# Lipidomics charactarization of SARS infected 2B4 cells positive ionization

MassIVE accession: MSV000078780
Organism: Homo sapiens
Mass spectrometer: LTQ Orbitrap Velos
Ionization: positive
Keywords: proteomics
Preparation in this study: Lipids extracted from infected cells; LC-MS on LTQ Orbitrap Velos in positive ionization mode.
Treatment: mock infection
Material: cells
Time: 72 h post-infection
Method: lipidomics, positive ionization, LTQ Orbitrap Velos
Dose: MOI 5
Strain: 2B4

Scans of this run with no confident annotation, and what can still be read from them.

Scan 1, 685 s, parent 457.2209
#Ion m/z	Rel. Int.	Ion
119.035	100	C4H7O4+
259.033	5
321.089	11
337.093	14
439.195	34
What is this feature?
Best ion formula, uncertain: C26H33O7+. This ion alone may not settle the call.

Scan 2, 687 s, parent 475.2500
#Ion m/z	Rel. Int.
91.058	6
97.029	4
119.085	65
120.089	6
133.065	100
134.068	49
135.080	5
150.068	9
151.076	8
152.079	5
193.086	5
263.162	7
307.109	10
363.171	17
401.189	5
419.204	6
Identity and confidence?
Small ions: 151.076 C9H11O2+, 135.080 C9H11O+, 119.085 C9H11+. Formula: undetermined. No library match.

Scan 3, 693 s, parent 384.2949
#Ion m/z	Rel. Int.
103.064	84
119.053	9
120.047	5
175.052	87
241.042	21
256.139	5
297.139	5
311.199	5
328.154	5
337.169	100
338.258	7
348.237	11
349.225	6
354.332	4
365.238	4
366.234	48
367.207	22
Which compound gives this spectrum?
Ion formula C18H42NO7+; adduct and structure open. This scan alone may not settle the call. Much of the strong signal is not assigned to this ion.
